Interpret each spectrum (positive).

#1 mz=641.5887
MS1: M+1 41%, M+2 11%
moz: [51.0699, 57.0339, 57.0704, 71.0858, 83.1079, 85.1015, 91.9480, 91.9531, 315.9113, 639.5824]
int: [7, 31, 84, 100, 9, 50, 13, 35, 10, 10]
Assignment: Fragments with one fitting formula: 85.1015 C6H13+, 71.0858 C5H11+, 57.0704 C4H9+, 57.0339 C3H5O+. Formula candidates: C43H77O3+, score 0.41. Retention time: 812 s. Collision energy 27.5.

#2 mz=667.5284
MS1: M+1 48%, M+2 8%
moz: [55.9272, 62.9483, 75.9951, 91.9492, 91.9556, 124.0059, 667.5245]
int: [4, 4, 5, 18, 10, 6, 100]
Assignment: Likely inorganic or metal-containing ion. Retention time: 807 s. Collision energy 27.5.

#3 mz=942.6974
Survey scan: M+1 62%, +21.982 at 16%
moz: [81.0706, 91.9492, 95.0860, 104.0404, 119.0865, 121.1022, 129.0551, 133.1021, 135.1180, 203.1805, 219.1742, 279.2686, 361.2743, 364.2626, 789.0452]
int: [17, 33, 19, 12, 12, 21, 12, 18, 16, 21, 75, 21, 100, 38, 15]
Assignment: Fragments with one fitting formula: 135.1180 C10H15+, 133.1021 C10H13+, 121.1022 C9H13+, 119.0865 C9H11+, 95.0860 C7H11+, 81.0706 C6H9+. Retention time: 814 s. Collision energy 27.5.

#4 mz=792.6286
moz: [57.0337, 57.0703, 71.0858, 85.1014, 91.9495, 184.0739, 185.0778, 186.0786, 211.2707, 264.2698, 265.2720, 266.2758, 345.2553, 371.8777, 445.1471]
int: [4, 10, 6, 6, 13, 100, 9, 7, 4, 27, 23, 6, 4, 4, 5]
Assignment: Fragments with one fitting formula: 85.1014 C6H13+, 71.0858 C5H11+, 57.0703 C4H9+. The spectrum may be mixed. Retention time: 810 s. Collision energy 27.5.

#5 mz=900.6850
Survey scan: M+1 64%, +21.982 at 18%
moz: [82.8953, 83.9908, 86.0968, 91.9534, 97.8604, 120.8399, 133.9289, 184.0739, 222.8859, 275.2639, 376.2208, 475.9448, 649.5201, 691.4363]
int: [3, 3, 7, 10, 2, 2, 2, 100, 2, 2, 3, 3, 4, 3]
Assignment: Ion C54H95NO7P+, likely [M+H]+ of C54H94NO7P; structure open. Retention time: 805 s. Collision energy 27.5.
Annotated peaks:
  86.0968 C5H12N+
  184.0739 C5H15NO4P+

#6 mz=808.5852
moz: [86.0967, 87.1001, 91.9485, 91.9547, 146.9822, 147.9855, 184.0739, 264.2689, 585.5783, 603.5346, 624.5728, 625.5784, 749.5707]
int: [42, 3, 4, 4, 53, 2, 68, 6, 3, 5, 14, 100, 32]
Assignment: Likely the lipid PC 38:5 (C46H82NO8P, [M+H]+). The spectrum may be mixed. Retention time: 807 s. Collision energy 27.5.
Annotated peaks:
  86.0967 C5H12N+
  184.0739 C5H15NO4P+
  264.2689 C18H34N+
  603.5346 C39H71O4+
  624.5728 C42H74NO2+ (C4H9O6P lost)
  625.5784 C39H77O5+ (C7H6NO3P lost)

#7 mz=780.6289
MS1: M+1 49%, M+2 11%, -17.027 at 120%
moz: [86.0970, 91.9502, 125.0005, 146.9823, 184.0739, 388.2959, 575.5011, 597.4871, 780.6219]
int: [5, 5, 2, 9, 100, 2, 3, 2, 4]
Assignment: Best ion formula, uncertain: C46H87NO6P+. Another ion of the same compound would help confirm this. Retention time: 808 s. Collision energy 27.5.
Annotated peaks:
  86.0970 C5H12N+
  184.0739 C5H15NO4P+
  780.6219 precursor

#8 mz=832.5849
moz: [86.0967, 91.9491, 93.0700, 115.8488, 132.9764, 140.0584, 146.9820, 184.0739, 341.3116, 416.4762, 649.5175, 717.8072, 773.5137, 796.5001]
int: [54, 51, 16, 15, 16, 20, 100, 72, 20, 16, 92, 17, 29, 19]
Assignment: The ion is C48H83NO8P+. Class: Glycerophospholipids. This scan alone may not settle the call. The spectrum may be mixed. Retention time: 812 s. Collision energy 27.5.
Annotated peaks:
  86.0967 C5H12N+
  93.0700 C7H9+
  184.0739 C5H15NO4P+
  773.5137 C45H74O8P+ (C3H9N lost)

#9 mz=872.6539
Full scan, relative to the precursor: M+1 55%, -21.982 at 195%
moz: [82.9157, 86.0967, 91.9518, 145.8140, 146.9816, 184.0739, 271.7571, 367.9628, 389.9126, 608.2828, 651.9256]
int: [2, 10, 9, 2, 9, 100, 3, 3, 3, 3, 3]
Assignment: Likely the lipid PC O-44:8 (C52H90NO7P, [M+H]+). This scan alone may not settle the call. Retention time: 812 s. Collision energy 27.5.
Annotated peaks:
  86.0967 C5H12N+
  184.0739 C5H15NO4P+

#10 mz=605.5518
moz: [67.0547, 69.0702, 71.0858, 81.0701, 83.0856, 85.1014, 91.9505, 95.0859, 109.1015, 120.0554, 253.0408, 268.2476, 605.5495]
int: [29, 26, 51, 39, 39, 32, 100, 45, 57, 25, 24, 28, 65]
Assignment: Best ion formula, uncertain: C39H73O4+. This scan alone may not settle the call. The spectrum may be mixed. Retention time: 808 s. Collision energy 27.5.
Annotated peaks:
  67.0547 C5H7+
  69.0702 C5H9+
  71.0858 C5H11+
  81.0701 C6H9+
  83.0856 C6H11+
  85.1014 C6H13+
  95.0859 C7H11+
  109.1015 C8H13+
  605.5495 precursor

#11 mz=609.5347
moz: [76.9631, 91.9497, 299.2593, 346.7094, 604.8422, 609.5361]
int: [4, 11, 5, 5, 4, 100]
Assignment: Likely inorganic or metal-containing ion. Retention time: 807 s. Collision energy 27.5.

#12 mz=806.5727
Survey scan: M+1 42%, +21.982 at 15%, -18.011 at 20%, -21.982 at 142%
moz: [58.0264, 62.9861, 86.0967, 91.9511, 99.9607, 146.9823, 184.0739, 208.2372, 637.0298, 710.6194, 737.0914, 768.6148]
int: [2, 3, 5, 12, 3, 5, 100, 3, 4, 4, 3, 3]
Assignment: Likely the lipid PC 38:6 (C46H80NO8P, [M+H]+). Retention time: 814 s. Collision energy 27.5.
Annotated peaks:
  86.0967 C5H12N+
  184.0739 C5H15NO4P+

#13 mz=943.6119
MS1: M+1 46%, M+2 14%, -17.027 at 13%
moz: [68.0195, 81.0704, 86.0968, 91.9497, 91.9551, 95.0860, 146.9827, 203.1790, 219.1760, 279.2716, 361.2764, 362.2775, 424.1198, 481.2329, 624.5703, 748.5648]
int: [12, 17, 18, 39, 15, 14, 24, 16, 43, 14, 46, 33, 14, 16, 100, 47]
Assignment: Fragments with one fitting formula: 95.0860 C7H11+, 86.0968 C5H12N+, 81.0704 C6H9+. Possible markers: 86.0968 (leucine or isoleucine immonium). Retention time: 808 s. Collision energy 27.5.

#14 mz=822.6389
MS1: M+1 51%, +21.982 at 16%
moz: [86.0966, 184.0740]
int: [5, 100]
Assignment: Ion C48H89NO7P+, likely [M+H]+ of C48H88NO7P; structure open. Class: Glycerophospholipids. Retention time: 816 s. Collision energy 27.5.
Annotated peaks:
  86.0966 C5H12N+
  184.0740 C5H15NO4P+

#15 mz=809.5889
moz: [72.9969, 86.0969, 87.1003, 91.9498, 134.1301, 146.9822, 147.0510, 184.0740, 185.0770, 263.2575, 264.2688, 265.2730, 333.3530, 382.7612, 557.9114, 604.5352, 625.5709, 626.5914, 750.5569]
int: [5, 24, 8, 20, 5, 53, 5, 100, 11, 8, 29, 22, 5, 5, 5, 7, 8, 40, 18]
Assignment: Likely the lipid PC 38:5 (C46H82NO8P, [M+H]+). What was isolated is the M+1 isotope of that ion. The spectrum may be mixed. Retention time: 812 s. Collision energy 27.5.

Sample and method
Source: Mus musculus
MS platform: Thermo Q Exactive Orbitrap
Medium: high-fat diet
Material: blood plasma
Treatment: vehicle
This injection: diet: HFD; sample source: Plasma
Project: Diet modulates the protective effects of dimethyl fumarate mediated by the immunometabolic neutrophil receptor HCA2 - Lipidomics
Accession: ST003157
